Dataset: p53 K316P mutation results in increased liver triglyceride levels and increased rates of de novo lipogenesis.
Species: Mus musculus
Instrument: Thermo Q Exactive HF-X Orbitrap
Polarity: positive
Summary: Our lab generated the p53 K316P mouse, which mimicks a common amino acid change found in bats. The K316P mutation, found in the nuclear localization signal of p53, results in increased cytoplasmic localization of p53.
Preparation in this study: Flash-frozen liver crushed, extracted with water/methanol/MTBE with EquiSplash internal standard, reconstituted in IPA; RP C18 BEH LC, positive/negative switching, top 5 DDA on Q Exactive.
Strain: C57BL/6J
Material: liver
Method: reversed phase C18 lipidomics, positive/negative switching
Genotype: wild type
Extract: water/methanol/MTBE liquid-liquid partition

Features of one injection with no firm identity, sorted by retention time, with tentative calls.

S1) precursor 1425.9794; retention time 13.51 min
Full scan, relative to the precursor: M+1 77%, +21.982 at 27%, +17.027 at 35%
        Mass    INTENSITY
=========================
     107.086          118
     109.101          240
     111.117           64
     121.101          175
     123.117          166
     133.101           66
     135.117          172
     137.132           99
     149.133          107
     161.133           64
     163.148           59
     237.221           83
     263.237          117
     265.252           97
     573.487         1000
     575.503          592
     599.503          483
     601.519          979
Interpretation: The ion is C79H143O17P2+. Some main peaks are unassigned, so the spectrum may be mixed.

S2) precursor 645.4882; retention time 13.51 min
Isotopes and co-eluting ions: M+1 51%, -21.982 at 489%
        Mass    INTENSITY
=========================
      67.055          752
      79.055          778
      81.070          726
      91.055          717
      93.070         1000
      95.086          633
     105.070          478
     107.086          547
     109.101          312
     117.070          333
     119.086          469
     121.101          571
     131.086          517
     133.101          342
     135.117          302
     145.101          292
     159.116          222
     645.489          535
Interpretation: Tentative composition C41H66NaO4+. Another ion of the same compound would help confirm this.
Peak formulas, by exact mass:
- 67.055 C5H7+
- 79.055 C6H7+
- 81.070 C6H9+
- 91.055 C7H7+
- 93.070 C7H9+
- 95.086 C7H11+
- 105.070 C8H9+
- 107.086 C8H11+
- 109.101 C8H13+
- 117.070 C9H9+
- 119.086 C9H11+
- 121.101 C9H13+
- 131.086 C10H11+
- 133.101 C10H13+
- 135.117 C10H15+
- 145.101 C11H13+
- 159.116 C12H15+
- 645.489 precursor

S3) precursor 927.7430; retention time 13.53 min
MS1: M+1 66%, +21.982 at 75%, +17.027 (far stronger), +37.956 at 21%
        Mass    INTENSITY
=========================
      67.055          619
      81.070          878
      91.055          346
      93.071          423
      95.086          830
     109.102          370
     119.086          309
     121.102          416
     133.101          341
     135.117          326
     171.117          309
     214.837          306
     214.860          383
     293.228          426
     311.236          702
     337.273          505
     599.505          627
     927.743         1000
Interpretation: Tentative composition C61H99O6+.
Peak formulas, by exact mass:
- 67.055 C5H7+
- 81.070 C6H9+
- 91.055 C7H7+
- 93.071 C7H9+
- 95.086 C7H11+
- 109.102 C8H13+
- 119.086 C9H11+
- 121.102 C9H13+
- 133.101 C10H13+
- 135.117 C10H15+
- 171.117 C13H15+
- 293.228 C22H29+
- 337.273 C21H37O3+
- 599.505 C39H67O4+
- 927.743 precursor

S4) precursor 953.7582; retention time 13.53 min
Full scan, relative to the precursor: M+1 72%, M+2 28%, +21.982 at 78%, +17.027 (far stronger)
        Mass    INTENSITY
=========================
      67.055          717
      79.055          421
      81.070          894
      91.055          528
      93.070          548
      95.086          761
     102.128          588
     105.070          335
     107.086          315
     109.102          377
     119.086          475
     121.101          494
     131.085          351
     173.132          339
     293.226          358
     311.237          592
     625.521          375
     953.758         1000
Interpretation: Tentative composition C63H101O6+. Another ion of the same compound would help confirm this.
Peak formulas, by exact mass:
- 67.055 C5H7+
- 79.055 C6H7+
- 81.070 C6H9+
- 91.055 C7H7+
- 93.070 C7H9+
- 95.086 C7H11+
- 105.070 C8H9+
- 107.086 C8H11+
- 109.102 C8H13+
- 119.086 C9H11+
- 121.101 C9H13+
- 131.085 C10H11+
- 173.132 C13H17+
- 293.226 C22H29+
- 311.237 C22H31O+
- 625.521 C41H69O4+
- 953.758 precursor

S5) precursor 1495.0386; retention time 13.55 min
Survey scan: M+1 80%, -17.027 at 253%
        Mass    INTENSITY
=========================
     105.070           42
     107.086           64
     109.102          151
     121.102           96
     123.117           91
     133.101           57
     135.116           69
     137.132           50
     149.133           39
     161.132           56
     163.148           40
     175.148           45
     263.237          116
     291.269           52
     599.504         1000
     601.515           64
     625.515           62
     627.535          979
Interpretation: Tentative composition C83H150NO17P2+. Some main peaks are unassigned, so the spectrum may be mixed.

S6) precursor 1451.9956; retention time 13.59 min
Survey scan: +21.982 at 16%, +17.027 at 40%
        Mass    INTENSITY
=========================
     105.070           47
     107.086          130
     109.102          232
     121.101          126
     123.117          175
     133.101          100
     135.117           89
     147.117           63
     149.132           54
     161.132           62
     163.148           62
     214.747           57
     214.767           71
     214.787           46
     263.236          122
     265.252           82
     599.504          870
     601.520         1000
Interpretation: The ion is C81H145O17P2+. Some main peaks are unassigned, so the spectrum may be mixed.

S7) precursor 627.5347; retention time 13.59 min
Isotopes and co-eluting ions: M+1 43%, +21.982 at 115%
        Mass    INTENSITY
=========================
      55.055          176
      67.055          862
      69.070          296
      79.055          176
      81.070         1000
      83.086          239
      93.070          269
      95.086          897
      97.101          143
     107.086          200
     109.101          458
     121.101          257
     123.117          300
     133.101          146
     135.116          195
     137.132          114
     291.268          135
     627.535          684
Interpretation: Tentative composition C41H71O4+.
Peak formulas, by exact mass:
- 55.055 C4H7+
- 67.055 C5H7+
- 69.070 C5H9+
- 79.055 C6H7+
- 81.070 C6H9+
- 83.086 C6H11+
- 93.070 C7H9+
- 95.086 C7H11+
- 97.101 C7H13+
- 107.086 C8H11+
- 109.101 C8H13+
- 121.101 C9H13+
- 123.117 C9H15+
- 133.101 C10H13+
- 135.116 C10H15+
- 137.132 C10H17+
- 627.535 precursor

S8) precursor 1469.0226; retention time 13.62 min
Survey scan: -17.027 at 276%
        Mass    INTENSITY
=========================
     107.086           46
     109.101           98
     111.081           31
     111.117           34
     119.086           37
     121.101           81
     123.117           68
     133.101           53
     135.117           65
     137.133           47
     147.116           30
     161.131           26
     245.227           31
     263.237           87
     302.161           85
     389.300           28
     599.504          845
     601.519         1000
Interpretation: The ion is C81H148NO17P2+. Some main peaks are unassigned, so the spectrum may be mixed.

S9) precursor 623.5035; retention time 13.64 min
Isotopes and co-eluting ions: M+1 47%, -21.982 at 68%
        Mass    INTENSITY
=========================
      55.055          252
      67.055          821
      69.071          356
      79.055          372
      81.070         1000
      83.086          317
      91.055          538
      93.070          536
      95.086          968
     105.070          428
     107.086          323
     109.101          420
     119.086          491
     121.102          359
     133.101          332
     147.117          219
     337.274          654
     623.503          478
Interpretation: Tentative composition C41H67O4+.
Peak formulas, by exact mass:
- 55.055 C4H7+
- 67.055 C5H7+
- 69.071 C5H9+
- 79.055 C6H7+
- 81.070 C6H9+
- 83.086 C6H11+
- 91.055 C7H7+
- 93.070 C7H9+
- 95.086 C7H11+
- 105.070 C8H9+
- 107.086 C8H11+
- 109.101 C8H13+
- 119.086 C9H11+
- 121.102 C9H13+
- 133.101 C10H13+
- 147.117 C11H15+
- 337.274 C21H37O3+
- 623.503 precursor

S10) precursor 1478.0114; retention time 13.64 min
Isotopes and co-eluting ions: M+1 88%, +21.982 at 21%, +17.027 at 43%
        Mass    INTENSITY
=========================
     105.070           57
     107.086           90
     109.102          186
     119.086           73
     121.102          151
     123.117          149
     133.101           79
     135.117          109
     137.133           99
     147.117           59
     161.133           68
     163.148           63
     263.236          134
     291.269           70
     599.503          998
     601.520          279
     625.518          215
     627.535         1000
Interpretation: The ion is C83H147O17P2+. Some main peaks are unassigned, so the spectrum may be mixed.

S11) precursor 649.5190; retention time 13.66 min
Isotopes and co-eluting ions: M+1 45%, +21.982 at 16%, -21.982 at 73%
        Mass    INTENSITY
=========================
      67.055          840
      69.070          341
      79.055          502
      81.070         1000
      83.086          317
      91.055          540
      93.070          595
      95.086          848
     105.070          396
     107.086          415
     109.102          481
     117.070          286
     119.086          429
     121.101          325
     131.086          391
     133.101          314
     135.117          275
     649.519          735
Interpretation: Ion C43H69O4+, likely [M+H-H2O]+ of C43H70O5; structure open. Class: Glycerolipids.
Peak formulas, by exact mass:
- 67.055 C5H7+
- 69.070 C5H9+
- 79.055 C6H7+
- 81.070 C6H9+
- 83.086 C6H11+
- 91.055 C7H7+
- 93.070 C7H9+
- 95.086 C7H11+
- 105.070 C8H9+
- 107.086 C8H11+
- 109.102 C8H13+
- 117.070 C9H9+
- 119.086 C9H11+
- 121.101 C9H13+
- 131.086 C10H11+
- 133.101 C10H13+
- 135.117 C10H15+
- 649.519 precursor

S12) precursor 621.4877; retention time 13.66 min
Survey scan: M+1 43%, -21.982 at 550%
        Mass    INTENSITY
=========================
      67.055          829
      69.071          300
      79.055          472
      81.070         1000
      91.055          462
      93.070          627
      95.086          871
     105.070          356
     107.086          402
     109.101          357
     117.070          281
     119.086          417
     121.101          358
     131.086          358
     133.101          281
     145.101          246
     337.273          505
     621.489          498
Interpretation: Tentative composition C41H65O4+.
Peak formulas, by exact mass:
- 67.055 C5H7+
- 69.071 C5H9+
- 79.055 C6H7+
- 81.070 C6H9+
- 91.055 C7H7+
- 93.070 C7H9+
- 95.086 C7H11+
- 105.070 C8H9+
- 107.086 C8H11+
- 109.101 C8H13+
- 117.070 C9H9+
- 119.086 C9H11+
- 121.101 C9H13+
- 131.086 C10H11+
- 133.101 C10H13+
- 145.101 C11H13+
- 621.489 precursor

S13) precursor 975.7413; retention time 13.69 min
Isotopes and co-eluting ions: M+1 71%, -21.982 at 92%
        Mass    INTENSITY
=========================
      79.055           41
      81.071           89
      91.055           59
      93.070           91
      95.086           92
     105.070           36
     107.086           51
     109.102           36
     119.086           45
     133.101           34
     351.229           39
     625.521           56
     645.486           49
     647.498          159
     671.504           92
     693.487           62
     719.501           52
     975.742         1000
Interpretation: The ion is C63H100NaO6+. Class: Glycerolipids.
Peak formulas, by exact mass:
- 79.055 C6H7+
- 81.071 C6H9+
- 91.055 C7H7+
- 93.070 C7H9+
- 95.086 C7H11+
- 105.070 C8H9+
- 107.086 C8H11+
- 109.102 C8H13+
- 119.086 C9H11+
- 133.101 C10H13+
- 645.486 C41H66NaO4+
- 719.501 C47H68NaO4+
- 975.742 precursor

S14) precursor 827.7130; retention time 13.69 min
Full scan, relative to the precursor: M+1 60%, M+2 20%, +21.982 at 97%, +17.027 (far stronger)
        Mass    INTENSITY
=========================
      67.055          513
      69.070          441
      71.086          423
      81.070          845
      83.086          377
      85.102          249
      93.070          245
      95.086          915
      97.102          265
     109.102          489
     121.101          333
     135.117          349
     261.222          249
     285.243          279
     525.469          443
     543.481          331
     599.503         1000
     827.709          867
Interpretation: Fragments with one fitting formula: 135.117 C10H15+, 121.101 C9H13+, 109.102 C8H13+, 97.102 C7H13+, 95.086 C7H11+, 93.070 C7H9+, 85.102 C6H13+, 83.086 C6H11+, 81.070 C6H9+, 71.086 C5H11+, 69.070 C5H9+, 67.055 C5H7+.

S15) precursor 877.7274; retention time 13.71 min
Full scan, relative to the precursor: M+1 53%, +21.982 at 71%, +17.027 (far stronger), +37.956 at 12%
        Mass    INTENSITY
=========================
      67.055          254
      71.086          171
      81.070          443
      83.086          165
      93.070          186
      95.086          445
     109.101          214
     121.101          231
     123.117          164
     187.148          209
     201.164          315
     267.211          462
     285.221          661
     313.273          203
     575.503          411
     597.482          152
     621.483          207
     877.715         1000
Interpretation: Tentative composition C57H97O6+.
Peak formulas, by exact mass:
- 67.055 C5H7+
- 71.086 C5H11+
- 81.070 C6H9+
- 83.086 C6H11+
- 93.070 C7H9+
- 95.086 C7H11+
- 109.101 C8H13+
- 121.101 C9H13+
- 123.117 C9H15+
- 187.148 C14H19+
- 201.164 C15H21+
- 267.211 C20H27+
- 285.221 C20H29O+
- 575.503 C37H67O4+

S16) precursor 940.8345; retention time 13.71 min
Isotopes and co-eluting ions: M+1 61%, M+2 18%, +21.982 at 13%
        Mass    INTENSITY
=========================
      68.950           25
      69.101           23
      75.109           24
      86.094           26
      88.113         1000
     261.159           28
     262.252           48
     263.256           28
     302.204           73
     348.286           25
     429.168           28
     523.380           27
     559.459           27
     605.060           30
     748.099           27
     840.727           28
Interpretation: Tentative composition C60H110NO6+. A better scan would help confirm this.

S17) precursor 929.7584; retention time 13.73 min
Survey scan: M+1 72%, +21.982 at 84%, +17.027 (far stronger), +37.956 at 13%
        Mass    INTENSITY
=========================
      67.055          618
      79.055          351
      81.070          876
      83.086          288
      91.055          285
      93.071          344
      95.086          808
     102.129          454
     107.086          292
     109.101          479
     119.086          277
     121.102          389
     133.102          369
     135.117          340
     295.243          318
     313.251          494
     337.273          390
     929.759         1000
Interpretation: Tentative composition C61H101O6+.
Peak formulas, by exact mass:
- 67.055 C5H7+
- 79.055 C6H7+
- 81.070 C6H9+
- 83.086 C6H11+
- 91.055 C7H7+
- 93.071 C7H9+
- 95.086 C7H11+
- 107.086 C8H11+
- 109.101 C8H13+
- 119.086 C9H11+
- 121.102 C9H13+
- 133.102 C10H13+
- 135.117 C10H15+
- 295.243 C22H31+
- 929.759 precursor

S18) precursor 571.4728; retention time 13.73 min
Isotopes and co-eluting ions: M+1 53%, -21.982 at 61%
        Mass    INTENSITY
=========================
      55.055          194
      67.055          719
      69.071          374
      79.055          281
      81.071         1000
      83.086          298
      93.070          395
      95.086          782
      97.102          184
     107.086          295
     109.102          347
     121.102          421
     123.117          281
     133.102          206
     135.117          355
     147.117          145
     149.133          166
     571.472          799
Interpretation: Tentative composition C35H64NaO4+. Another ion of the same compound would help confirm this.
Peak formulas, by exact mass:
- 55.055 C4H7+
- 67.055 C5H7+
- 69.071 C5H9+
- 79.055 C6H7+
- 81.071 C6H9+
- 83.086 C6H11+
- 93.070 C7H9+
- 95.086 C7H11+
- 97.102 C7H13+
- 107.086 C8H11+
- 109.102 C8H13+
- 121.102 C9H13+
- 123.117 C9H15+
- 133.102 C10H13+
- 135.117 C10H15+
- 147.117 C11H15+
- 149.133 C11H17+
- 571.472 precursor

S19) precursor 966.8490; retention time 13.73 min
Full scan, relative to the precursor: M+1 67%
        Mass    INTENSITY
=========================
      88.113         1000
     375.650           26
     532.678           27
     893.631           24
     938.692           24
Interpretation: Tentative composition C62H112NO6+.

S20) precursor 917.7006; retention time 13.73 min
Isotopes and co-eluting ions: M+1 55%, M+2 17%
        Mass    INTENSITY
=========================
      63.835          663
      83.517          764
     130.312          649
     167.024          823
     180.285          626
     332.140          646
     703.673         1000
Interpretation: The ion is C57H98KO6+. Another ion of the same compound would help confirm this. Some main peaks are unassigned, so the spectrum may be mixed.

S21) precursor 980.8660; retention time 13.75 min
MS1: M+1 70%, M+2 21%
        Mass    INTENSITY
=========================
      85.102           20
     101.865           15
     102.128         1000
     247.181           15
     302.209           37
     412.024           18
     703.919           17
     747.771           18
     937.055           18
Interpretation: Tentative composition C63H114NO6+.

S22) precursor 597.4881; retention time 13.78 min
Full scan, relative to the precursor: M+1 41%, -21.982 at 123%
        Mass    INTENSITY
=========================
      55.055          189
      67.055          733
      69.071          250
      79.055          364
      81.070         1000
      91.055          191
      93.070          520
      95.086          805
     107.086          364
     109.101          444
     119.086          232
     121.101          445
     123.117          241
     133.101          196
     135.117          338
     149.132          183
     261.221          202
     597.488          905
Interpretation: Tentative composition C39H65O4+.
Peak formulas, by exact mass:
- 55.055 C4H7+
- 67.055 C5H7+
- 69.071 C5H9+
- 79.055 C6H7+
- 81.070 C6H9+
- 91.055 C7H7+
- 93.070 C7H9+
- 95.086 C7H11+
- 107.086 C8H11+
- 109.101 C8H13+
- 119.086 C9H11+
- 121.101 C9H13+
- 123.117 C9H15+
- 133.101 C10H13+
- 135.117 C10H15+
- 149.132 C11H17+
- 597.488 precursor

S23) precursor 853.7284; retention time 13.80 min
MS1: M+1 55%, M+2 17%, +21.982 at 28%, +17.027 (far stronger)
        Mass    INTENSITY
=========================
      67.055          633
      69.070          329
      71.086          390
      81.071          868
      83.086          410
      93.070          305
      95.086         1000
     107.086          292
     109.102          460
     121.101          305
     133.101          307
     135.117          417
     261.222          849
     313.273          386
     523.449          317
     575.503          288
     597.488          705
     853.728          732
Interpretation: Tentative composition C55H97O6+.
Peak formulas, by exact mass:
- 67.055 C5H7+
- 69.070 C5H9+
- 71.086 C5H11+
- 81.071 C6H9+
- 83.086 C6H11+
- 93.070 C7H9+
- 95.086 C7H11+
- 107.086 C8H11+
- 109.102 C8H13+
- 121.101 C9H13+
- 133.101 C10H13+
- 135.117 C10H15+
- 261.222 C18H29O+
- 597.488 C39H65O4+
- 853.728 precursor

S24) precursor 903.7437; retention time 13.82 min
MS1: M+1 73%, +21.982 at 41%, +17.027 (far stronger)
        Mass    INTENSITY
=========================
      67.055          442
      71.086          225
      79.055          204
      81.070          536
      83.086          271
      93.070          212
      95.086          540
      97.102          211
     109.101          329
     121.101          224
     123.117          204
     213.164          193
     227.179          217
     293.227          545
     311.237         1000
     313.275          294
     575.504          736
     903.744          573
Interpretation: Tentative composition C59H99O6+.
Peak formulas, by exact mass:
- 67.055 C5H7+
- 71.086 C5H11+
- 79.055 C6H7+
- 81.070 C6H9+
- 83.086 C6H11+
- 93.070 C7H9+
- 95.086 C7H11+
- 97.102 C7H13+
- 109.101 C8H13+
- 121.101 C9H13+
- 123.117 C9H15+
- 213.164 C16H21+
- 227.179 C17H23+
- 293.227 C22H29+
- 311.237 C22H31O+
- 313.275 C19H37O3+
- 575.504 C37H67O4+
- 903.744 precursor

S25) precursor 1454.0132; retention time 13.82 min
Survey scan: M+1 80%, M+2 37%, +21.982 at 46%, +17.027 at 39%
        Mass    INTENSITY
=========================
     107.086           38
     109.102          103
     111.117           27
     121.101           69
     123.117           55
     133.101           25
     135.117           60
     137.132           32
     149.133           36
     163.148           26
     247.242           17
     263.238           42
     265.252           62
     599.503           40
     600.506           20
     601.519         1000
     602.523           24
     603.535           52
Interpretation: Tentative composition C81H147O17P2+. A better scan would help confirm this. Some main peaks are unassigned, so the spectrum may be mixed.
